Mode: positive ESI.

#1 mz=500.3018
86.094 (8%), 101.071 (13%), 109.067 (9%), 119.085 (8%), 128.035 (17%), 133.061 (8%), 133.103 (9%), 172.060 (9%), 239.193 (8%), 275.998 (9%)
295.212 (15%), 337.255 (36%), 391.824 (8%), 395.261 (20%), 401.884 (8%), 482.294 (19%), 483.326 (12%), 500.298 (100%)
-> Neutral losses: H2O to 482.294. By mass alone: 101.071 C4H9N2O+. Elutes at 288 s.

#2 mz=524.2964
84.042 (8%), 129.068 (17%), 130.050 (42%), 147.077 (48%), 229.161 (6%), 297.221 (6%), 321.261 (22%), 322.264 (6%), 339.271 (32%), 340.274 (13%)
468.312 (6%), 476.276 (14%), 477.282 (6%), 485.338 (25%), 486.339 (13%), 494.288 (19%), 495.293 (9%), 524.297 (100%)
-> Neutral losses: CH2O to 494.288. Ranked ion formulas (unconfirmed): C26H42N3O8+ 0.25. Elutes at 306 s.

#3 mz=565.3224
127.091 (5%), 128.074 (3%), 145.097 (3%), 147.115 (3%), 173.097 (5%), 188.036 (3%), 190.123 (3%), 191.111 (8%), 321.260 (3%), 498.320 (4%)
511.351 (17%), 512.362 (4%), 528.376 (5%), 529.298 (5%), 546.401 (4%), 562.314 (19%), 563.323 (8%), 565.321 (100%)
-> By mass alone: 145.097 C6H13N2O2+. Elutes at 304 s.

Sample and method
Acquired on: maXis
Run type: standard
Material: synthetic conjugated bile acid mixture (bile acids CA, CDCA, DCA, HDCA, UDCA, muricholic acids with amino acids)
Method: maXis Q-ToF LC-MS/MS
Study: Synthetic Conjugated Bile Acid Mixtures qtof
